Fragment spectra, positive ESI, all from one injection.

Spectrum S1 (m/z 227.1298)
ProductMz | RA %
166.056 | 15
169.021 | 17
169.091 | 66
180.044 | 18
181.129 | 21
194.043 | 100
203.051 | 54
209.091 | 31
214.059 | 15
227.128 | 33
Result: Best ion formula, uncertain: C12H19O4+. This scan alone may not settle the call. Much of the strong signal is not assigned to this ion. It comes off at 205 s.

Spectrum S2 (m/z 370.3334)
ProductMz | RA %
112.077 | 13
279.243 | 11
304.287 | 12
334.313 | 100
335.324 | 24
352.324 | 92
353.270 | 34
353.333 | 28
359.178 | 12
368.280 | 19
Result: Best ion formula, uncertain: C22H44NO3+. It comes off at 453 s.

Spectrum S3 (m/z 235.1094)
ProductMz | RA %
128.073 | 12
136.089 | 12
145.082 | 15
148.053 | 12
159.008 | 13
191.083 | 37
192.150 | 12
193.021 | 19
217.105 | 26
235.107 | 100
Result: Best ion formula, uncertain: C12H15N2O3+. This scan alone may not settle the call. It comes off at 173 s.

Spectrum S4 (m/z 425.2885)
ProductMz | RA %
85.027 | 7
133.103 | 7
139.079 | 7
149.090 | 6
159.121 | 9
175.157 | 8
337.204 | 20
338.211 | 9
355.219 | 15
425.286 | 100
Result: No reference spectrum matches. No confident formula. It comes off at 465 s.

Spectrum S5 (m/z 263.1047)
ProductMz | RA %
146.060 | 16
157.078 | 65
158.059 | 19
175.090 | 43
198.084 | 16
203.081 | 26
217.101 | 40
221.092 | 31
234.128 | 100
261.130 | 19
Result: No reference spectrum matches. No confident formula. Losses from the precursor: C2H2O to 221.092. It comes off at 137 s.

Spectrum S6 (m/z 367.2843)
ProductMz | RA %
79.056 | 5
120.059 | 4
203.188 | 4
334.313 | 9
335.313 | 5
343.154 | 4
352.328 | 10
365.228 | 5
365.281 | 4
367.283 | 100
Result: Best ion formula, uncertain: C20H40NaO4+. Another ion of the same compound would help confirm this. It comes off at 459 s.

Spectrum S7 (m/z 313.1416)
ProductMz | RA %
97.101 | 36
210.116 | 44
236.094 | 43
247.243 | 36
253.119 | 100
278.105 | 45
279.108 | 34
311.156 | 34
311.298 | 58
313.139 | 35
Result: Best ion formula, uncertain: C14H21N2O6+. This scan alone may not settle the call. It comes off at 141 s.

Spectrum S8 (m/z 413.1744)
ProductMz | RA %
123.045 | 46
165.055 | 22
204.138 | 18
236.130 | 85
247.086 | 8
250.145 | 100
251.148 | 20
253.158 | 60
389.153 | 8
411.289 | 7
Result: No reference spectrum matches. Ranked ion formulas (unconfirmed): C22H26ClN4O2+ 0.10. It comes off at 163 s.

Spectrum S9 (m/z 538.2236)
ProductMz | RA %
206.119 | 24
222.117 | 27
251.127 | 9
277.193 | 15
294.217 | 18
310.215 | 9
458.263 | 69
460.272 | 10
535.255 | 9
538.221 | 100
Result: Best ion formula, uncertain: C25H36N3O8S+. This scan alone may not settle the call. It comes off at 149 s.

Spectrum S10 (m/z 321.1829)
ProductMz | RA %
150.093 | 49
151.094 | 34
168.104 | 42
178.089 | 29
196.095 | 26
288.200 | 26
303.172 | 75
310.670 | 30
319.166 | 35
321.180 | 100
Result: Composition C17H25N2O4+; not identified further. This scan alone may not settle the call. Much of the strong signal is not assigned to this ion. It comes off at 231 s.

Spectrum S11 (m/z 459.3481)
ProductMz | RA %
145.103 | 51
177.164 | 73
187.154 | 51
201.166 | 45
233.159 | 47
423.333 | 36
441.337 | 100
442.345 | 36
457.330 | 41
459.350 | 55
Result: Main product ions: 441.337 C29H45O3+, 177.164 C13H21+. Ion C29H47O4+, likely [M+H]+ of C29H46O4; structure open. It comes off at 465 s.

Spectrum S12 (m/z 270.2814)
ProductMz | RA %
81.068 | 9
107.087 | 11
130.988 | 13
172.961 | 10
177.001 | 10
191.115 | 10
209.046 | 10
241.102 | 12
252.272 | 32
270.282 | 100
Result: Best ion formula, uncertain: C17H36NO+. This scan alone may not settle the call. It comes off at 424 s.

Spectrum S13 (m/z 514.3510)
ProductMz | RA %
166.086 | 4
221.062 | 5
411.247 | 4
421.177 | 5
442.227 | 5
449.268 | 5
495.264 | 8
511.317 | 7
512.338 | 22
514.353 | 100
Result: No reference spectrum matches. No confident formula. It comes off at 362 s.

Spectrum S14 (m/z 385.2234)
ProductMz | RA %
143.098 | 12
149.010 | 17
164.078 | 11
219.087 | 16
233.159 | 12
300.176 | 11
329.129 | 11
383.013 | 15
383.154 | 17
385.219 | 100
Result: Best ion formula, uncertain: C20H33O7+. Another ion of the same compound would help confirm this. It comes off at 186 s.

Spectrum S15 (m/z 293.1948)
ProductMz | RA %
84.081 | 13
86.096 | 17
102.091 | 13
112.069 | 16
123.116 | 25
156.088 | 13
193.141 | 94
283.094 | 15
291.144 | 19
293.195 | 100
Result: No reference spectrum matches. No confident formula. Fragments with one fitting formula: 86.096 C5H12N+, 84.081 C5H10N+. It comes off at 134 s.

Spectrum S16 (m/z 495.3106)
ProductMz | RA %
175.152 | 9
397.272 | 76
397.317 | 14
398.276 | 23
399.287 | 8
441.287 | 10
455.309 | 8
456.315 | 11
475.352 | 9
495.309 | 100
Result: Best ion formula, uncertain: C29H44NaO5+. Another ion of the same compound would help confirm this. It comes off at 335 s.

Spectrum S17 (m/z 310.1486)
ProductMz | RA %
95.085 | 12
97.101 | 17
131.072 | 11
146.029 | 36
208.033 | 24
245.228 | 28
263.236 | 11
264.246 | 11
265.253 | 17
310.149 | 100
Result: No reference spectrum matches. No confident formula. Fragments with one fitting formula: 97.101 C7H13+. It comes off at 129 s.

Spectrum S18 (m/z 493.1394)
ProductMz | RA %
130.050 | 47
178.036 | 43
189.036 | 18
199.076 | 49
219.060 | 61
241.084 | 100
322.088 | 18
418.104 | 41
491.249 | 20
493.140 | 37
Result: Best ion formula, uncertain: C19H30N2O9PS+. The call may need more than this one scan. It comes off at 159 s.
Ranked candidates for C19H29N2O9PS [M+H]+: 0.13 CC(C)(COP(=O)(O)O)C(O)C(=O)NCCC(=O)NCCSC(=O)Cc1ccc(O)cc1 (in silico) | 0.87 something else

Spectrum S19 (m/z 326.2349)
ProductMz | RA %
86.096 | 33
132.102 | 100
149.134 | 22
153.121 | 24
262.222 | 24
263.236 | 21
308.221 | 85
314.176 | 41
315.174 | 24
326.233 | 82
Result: Best ion formula, uncertain: C18H32NO4+. Much of the strong signal is not assigned to this ion. It comes off at 301 s.

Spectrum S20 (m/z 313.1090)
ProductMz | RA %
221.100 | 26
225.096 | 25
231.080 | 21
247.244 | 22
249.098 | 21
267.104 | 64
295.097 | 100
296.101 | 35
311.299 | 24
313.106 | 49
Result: Composition C18H17O5+; not identified further. This scan alone may not settle the call. It comes off at 207 s.

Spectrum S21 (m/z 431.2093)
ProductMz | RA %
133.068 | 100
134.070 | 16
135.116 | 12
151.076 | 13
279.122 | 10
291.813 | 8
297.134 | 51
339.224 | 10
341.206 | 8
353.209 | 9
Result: Best ion formula, uncertain: C24H31O7+. This scan alone may not settle the call. Much of the strong signal is not assigned to this ion. It comes off at 366 s.

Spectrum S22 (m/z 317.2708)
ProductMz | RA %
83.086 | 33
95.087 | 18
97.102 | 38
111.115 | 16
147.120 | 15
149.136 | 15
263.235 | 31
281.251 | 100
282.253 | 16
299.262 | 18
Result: Assigned ions: 263.235 C18H31O+, 111.115 C8H15+, 97.102 C7H13+, 95.087 C7H11+, 83.086 C6H11+. Best ion formula, uncertain: C18H37O4+. It comes off at 356 s.

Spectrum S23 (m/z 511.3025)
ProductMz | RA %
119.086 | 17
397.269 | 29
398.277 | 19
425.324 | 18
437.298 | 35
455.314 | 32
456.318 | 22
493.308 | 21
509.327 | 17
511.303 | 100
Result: Best ion formula, uncertain: C29H44NaO6+. Another ion of the same compound would help confirm this. It comes off at 334 s.

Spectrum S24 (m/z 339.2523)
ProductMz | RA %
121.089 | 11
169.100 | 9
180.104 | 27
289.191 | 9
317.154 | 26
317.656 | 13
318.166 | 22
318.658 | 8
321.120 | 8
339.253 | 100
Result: Best ion formula, uncertain: C20H35O4+. This scan alone may not settle the call. It comes off at 357 s.

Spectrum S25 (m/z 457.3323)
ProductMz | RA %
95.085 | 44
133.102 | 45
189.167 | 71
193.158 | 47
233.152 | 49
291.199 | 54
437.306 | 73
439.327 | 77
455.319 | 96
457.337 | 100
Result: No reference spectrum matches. Ranked ion formulas (unconfirmed): C26H49O4S+ 0.10. It comes off at 379 s.

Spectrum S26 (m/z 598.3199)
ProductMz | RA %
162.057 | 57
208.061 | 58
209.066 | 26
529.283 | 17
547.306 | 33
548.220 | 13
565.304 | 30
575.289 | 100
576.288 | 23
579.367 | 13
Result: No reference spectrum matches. No confident formula. It comes off at 374 s.

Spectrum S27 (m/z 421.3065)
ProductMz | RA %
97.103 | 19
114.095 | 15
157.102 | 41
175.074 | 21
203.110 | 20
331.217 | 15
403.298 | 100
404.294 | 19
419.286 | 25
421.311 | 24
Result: Best ion formula, uncertain: C24H41N2O4+. This scan alone may not settle the call. It comes off at 376 s.

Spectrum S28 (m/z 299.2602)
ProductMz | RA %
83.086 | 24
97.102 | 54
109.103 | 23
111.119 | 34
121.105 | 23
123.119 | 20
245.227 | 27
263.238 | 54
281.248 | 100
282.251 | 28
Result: Peaks explained: 281.248 C18H33O2+, 263.238 C18H31O+, 245.227 C18H29+, 109.103 C8H13+, 97.102 C7H13+, 83.086 C6H11+. Composition C18H35O3+; not identified further. It comes off at 464 s.

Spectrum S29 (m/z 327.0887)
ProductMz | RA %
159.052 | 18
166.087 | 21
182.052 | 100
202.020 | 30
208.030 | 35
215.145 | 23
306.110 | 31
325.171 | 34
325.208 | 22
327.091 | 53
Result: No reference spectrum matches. No confident formula. It comes off at 145 s.

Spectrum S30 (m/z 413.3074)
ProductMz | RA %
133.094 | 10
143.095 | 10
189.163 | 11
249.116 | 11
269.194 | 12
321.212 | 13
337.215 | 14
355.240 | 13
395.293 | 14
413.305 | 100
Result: Best ion formula, uncertain: C27H41O3+. This scan alone may not settle the call. It comes off at 335 s.

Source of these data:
Sample origin: Mus musculus
Acquired on: maXis
Extract: ethanol-water (9:1)
Health: obese, CD8KO
Antibiotics: none
Time: 6 months
Material: feces
Genotype: Cd8a knockout
Treatment: normal chow diet
Method: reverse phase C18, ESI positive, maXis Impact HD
Strain: C57Bl/6
Data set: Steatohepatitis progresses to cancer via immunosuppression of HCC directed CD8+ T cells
